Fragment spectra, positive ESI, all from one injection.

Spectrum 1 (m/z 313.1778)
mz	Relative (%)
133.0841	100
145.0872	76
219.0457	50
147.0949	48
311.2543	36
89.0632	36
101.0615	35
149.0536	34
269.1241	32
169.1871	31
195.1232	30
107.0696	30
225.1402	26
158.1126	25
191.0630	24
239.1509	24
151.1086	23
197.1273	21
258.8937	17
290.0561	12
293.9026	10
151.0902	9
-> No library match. Formula: undetermined. By mass alone: 107.0696 C4H11O3+, 101.0615 C5H9O2+. Observed at 1.9 min.

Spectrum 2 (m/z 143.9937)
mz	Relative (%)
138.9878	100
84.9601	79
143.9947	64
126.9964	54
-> Reads as inorganic or metal-containing ion. This scan alone may not settle the call. Observed at 1.6 min.

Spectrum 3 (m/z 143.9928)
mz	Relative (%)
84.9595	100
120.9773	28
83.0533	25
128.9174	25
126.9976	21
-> Reads as inorganic or metal-containing ion. This scan alone may not settle the call. Observed at 1.9 min.

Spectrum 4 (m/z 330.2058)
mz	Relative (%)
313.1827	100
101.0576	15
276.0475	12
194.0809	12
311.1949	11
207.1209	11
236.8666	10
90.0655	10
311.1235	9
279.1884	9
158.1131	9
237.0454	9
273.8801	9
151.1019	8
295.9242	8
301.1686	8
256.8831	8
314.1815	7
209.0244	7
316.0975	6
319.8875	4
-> Ion formula probably C20H28NO3+. Observed at 1.9 min.
Peak assignments: 194.0809 C10H12NO3+ (loss of C10H16); 313.1827 C20H25O3+ (loss of NH3)

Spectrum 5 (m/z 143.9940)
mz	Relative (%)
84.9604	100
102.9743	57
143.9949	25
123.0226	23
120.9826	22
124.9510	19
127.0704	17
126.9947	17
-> Reads as inorganic or metal-containing ion. Observed at 1.9 min.

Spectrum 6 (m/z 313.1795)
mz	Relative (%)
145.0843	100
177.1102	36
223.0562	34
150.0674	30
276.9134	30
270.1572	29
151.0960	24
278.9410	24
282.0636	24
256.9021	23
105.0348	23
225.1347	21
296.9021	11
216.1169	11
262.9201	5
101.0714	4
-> Ion formula probably C20H25O3+. This ion alone may not settle the call. Observed at 1.9 min.

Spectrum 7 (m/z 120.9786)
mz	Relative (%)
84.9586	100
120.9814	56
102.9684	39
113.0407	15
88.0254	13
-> Reads as inorganic or metal-containing ion. This scan alone may not settle the call. Observed at 1.9 min.

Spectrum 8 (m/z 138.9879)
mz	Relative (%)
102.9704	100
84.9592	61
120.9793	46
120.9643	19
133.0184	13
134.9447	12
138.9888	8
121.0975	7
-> Reads as inorganic or metal-containing ion. This scan alone may not settle the call. Observed at 2.0 min.

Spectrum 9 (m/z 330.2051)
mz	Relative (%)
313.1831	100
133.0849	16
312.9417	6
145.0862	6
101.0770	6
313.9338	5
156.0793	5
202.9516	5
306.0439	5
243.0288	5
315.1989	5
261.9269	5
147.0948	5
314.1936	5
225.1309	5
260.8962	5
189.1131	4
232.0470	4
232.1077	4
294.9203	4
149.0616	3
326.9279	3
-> Ion formula probably C20H28NO3+. This scan alone may not settle the call. Observed at 1.9 min.
Peak assignments: 145.0862 C7H13O3+ (loss of C13H15N); 156.0793 C11H10N+ (loss of C9H18O3); 313.1831 C20H25O3+ (loss of NH3)

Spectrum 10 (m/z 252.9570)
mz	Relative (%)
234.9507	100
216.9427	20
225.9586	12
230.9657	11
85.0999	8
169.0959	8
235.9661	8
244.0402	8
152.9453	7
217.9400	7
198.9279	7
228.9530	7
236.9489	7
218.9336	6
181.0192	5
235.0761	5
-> Reads as inorganic or metal-containing ion. Observed at 1.6 min.

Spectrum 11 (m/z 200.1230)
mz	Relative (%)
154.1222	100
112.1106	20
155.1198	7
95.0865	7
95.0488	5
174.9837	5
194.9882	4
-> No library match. Formula: undetermined. By mass alone: 95.0865 C7H11+. Observed at 2.1 min.

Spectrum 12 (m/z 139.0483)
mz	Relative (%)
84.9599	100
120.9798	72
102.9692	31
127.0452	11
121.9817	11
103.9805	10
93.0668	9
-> Reads as inorganic or metal-containing ion. Observed at 1.7 min.

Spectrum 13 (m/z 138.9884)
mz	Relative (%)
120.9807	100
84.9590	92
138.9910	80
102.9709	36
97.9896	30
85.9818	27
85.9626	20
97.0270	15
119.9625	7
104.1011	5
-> Reads as inorganic or metal-containing ion. This scan alone may not settle the call. Observed at 2.3 min.

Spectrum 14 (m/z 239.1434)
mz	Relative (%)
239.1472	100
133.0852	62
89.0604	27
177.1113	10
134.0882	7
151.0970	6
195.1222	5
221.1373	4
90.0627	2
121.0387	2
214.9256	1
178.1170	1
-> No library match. Candidate ion formulas, none certain: C10H24O4P+, score 0.13. By mass alone: 89.0604 C4H9O2+. Often a marker: 89.0604 (polyethylene glycol unit); isomers are possible. Observed at 1.7 min.

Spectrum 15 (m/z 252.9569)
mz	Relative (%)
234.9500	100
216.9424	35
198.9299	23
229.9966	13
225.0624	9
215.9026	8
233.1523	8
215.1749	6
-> Reads as inorganic or metal-containing ion. Observed at 2.3 min.

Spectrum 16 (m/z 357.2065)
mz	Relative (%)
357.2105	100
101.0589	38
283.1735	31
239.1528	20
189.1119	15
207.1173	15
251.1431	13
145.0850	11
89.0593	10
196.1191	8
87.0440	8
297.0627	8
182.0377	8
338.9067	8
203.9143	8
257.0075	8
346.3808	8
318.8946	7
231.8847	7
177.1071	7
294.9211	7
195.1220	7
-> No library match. Formula: undetermined. By mass alone: 89.0593 C4H9O2+, 87.0440 C4H7O2+. Often a marker: 89.0593 (polyethylene glycol unit); isomers are possible. Observed at 2.2 min.

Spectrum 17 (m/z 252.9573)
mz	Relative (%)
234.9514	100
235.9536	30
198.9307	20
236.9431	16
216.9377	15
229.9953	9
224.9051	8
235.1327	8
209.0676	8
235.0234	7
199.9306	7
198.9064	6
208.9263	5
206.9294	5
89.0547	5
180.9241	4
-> Reads as inorganic or metal-containing ion. Observed at 1.6 min.

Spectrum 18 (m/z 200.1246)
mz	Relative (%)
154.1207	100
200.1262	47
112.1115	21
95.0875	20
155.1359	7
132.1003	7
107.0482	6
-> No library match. Formula: undetermined. Neutral losses: CH2O2 to 154.1207. By mass alone: 95.0875 C7H11+. Observed at 2.1 min.

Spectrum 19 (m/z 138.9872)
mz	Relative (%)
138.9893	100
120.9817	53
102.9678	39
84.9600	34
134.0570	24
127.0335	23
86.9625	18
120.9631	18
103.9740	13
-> Reads as inorganic or metal-containing ion. This scan alone may not settle the call. Observed at 1.6 min.

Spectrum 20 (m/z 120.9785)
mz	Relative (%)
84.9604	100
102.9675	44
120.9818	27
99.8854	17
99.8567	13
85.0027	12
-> Reads as inorganic or metal-containing ion. This scan alone may not settle the call. Observed at 1.9 min.

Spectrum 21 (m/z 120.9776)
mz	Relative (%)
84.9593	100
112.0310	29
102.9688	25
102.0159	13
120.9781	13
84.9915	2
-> Reads as inorganic or metal-containing ion. Observed at 1.9 min.

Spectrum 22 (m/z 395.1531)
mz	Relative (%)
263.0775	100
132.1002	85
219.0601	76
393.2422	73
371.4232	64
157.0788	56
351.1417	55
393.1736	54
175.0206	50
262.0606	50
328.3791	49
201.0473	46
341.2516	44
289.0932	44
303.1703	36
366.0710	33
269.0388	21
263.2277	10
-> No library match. Candidate ion formulas, none certain: C21H23N4O2S+, score 0.10. Observed at 2.2 min.

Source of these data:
Source: Homo sapiens
Instrument: maXis
Run details: material: facial skin swab; clinical group: healthy; method: C18 reverse phase, ESI positive, maXis; extract: ethanol-water 1:1
Data set: Shiseido skin samples
Accession: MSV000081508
